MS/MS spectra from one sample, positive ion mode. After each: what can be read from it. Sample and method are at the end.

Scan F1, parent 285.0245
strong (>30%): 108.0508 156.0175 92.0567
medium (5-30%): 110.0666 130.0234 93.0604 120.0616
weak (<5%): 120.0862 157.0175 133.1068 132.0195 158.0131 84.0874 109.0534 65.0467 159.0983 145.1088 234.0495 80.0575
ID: Best ion formula, uncertain: C10H10ClN4O2S+. A better scan would help confirm this. Some main peaks are unassigned, so the spectrum may be mixed. Observed at 204 s.

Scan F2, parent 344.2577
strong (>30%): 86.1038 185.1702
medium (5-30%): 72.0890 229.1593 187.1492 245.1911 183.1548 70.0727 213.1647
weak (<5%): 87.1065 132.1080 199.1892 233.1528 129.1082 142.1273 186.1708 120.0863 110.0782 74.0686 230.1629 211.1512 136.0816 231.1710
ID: Ion C17H34N3O4+, likely [M+H]+ of C17H33N3O4; structure open. Some main peaks are unassigned, so the spectrum may be mixed. Observed at 205 s.

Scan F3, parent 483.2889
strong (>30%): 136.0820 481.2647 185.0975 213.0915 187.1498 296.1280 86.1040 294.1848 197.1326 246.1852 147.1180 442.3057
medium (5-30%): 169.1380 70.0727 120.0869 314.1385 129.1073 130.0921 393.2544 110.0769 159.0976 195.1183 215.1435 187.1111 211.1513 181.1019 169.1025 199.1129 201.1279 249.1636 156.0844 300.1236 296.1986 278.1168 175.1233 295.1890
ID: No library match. No formula scored well. Small ions: 169.1025 C13H13+, 147.1180 C11H15+. Observed at 206 s.

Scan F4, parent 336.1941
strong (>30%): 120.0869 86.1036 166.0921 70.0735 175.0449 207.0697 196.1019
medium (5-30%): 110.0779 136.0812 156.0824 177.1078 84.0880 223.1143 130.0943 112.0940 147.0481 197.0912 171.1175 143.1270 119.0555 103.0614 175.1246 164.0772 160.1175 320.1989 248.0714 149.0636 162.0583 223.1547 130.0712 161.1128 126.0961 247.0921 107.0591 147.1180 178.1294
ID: Best ion formula, uncertain: C17H26N3O4+. A better scan would help confirm this. Some main peaks are unassigned, so the spectrum may be mixed. Observed at 206 s.

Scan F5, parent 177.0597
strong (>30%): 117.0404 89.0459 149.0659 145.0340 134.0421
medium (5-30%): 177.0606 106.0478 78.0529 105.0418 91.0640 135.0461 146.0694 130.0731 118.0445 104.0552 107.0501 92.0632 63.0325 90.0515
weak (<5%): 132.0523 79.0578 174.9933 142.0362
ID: Best ion formula, uncertain: C7H13O3S+. A better scan would help confirm this. Some main peaks are unassigned, so the spectrum may be mixed. Observed at 208 s.

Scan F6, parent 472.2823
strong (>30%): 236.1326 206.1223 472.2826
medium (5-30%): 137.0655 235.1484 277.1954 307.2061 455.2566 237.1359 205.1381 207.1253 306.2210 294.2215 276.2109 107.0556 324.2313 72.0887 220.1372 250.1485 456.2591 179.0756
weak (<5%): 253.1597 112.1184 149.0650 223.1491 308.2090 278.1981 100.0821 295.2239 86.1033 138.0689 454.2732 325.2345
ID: Best ion formula, uncertain: C26H38N3O5+. Observed at 209 s.
Fragment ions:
  223.1491 = C17H19+
  235.1484 = C18H19+
  253.1597 = C18H21O+
  277.1954 = C21H25+
  455.2566 = C26H35N2O5+ loss of NH3
  472.2826 = C26H38N3O5+ (precursor)
Possible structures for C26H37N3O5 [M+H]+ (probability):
  COc1cc(CCC(=O)NCCCN(CCCCN)C(=O)CCc2ccc(O)cc2)ccc1O (in silico) 0.07
  COc1cc(CCC(=O)NCCCCNCCCNC(=O)CCc2ccc(O)cc2)ccc1O (in silico) 0.03
  not listed 0.90

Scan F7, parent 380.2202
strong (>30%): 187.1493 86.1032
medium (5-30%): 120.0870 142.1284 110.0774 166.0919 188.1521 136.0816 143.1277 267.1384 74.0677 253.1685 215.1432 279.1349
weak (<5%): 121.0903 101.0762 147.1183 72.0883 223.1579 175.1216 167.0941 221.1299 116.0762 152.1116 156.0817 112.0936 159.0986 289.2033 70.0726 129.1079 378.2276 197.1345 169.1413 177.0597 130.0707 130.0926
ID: Ion C19H30N3O5+, likely [M+H]+ of C19H29N3O5; structure open. Observed at 209 s.

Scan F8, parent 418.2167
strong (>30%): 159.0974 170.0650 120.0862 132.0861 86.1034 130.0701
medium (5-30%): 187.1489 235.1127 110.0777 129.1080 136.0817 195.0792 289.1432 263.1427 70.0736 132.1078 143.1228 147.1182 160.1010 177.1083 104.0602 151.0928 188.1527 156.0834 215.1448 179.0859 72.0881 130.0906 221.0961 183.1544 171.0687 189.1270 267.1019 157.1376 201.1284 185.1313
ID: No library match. No formula scored well. Small ions: 147.1182 C11H15+. Observed at 209 s.

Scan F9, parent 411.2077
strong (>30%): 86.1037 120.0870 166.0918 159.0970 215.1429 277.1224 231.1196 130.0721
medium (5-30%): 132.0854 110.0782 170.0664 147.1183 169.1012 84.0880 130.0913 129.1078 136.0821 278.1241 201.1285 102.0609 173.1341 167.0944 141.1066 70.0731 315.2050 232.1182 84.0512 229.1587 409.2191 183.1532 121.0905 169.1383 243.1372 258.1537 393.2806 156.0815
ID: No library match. No formula scored well. Small ions: 173.1341 C13H17+, 147.1183 C11H15+. Observed at 210 s.

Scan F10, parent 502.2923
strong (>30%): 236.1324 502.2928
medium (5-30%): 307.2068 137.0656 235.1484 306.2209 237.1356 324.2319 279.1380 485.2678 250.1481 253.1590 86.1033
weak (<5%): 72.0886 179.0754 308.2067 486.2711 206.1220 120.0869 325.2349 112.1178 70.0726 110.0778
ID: Best ion formula, uncertain: C27H40N3O6+. Observed at 210 s.
Fragment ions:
  235.1484 = C18H19+
  253.1590 = C18H21O+
  307.2068 = C22H27O+
  485.2678 = C27H37N2O6+ loss of NH3
  502.2928 = C27H40N3O6+ (precursor)
Possible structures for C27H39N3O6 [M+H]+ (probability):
  COc1cc(CCC(=O)NCCCN(CCCCN)C(=O)CCc2ccc(O)c(OC)c2)ccc1O (in silico) 0.09
  COc1cc(CCC(=O)NCCCCNCCCNC(=O)CCc2ccc(O)c(OC)c2)ccc1O (in silico) 0.04
  not listed 0.87

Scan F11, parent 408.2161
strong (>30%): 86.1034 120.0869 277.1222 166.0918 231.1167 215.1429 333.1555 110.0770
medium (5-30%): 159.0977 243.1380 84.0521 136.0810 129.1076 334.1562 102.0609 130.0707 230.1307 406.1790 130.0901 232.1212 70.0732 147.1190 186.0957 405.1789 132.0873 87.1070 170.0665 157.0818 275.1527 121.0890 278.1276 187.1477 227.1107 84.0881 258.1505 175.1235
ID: Best ion formula, uncertain: C20H30N3O6+. A better scan would help confirm this. Observed at 210 s.

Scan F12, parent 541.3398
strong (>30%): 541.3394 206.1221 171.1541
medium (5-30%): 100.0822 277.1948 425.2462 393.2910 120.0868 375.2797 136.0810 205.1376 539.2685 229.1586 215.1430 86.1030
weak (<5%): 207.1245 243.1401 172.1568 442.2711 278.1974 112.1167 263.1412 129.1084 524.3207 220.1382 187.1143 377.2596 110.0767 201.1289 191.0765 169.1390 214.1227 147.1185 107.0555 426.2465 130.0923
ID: Best ion formula, uncertain: C30H45N4O5+. A better scan would help confirm this. Observed at 211 s.

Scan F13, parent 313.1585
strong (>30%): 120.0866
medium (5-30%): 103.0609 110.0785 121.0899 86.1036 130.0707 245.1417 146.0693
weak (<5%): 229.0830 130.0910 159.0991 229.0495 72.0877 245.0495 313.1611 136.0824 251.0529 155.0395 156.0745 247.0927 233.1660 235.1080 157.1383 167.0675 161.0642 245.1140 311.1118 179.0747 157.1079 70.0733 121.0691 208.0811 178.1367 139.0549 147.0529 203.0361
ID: Best ion formula, uncertain: C18H21N2O3+. A better scan would help confirm this. Some main peaks are unassigned, so the spectrum may be mixed. Observed at 211 s.

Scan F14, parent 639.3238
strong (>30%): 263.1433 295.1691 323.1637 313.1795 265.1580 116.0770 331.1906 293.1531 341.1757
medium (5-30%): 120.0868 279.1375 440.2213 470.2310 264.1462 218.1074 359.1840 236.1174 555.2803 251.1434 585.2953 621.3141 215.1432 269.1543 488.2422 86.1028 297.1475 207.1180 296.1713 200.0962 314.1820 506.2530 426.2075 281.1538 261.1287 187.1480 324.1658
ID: Best ion formula, uncertain: C30H47N4O11+. Observed at 213 s.
Fragment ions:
  187.1480 = C14H19+
  207.1180 = C16H15+
  215.1432 = C15H19O+
  251.1434 = C18H19O+
  261.1287 = C19H17O+
  269.1543 = C18H21O2+
  359.1840 = C16H27N2O7+
  488.2422 = C25H34N3O7+
  506.2530 = C25H36N3O8+
  585.2953 = C30H41N4O8+ loss of 3 H2O
  621.3141 = C30H45N4O10+ loss of H2O
Possible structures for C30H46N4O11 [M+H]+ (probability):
  CC(C)CC(NC(=O)C(NCC(=O)C(O)C(O)C(O)CO)C(C)O)C(=O)NC(Cc1ccccc1)C(=O)N1CCCC1C(=O)O (in silico) 0.14
  not listed 0.86

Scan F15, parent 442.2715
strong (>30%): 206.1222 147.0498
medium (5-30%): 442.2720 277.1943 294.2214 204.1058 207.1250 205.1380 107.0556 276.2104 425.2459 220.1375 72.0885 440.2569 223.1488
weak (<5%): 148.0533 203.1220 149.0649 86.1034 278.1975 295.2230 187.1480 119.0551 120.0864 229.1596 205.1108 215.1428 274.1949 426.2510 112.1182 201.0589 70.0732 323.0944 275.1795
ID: The ion is C25H36N3O4+. A better scan would help confirm this. Some main peaks are unassigned, so the spectrum may be mixed. Observed at 213 s.

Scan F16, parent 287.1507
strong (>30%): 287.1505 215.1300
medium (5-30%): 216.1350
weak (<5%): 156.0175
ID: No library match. Formula candidates: C14H23O6+ 0.59. Top candidate: [M+H]+ of C14H22O6. Observed at 215 s.

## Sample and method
Species: Mus musculus
Mass spectrometer: impact
Material: feces
Infection phase: post
Latitude and longitude as deposited: 32.84 N, 117.26 W
Extract: 50% methanol
Health: Chagas disease (infected)
Time: day 7 post-infection
Treatment: Trypanosoma cruzi infection (CL+Luc)
Method: LC-MS C18 positive ESI, maXis Impact
Keywords: Chagas, fecal, Trypanosoma cruzi
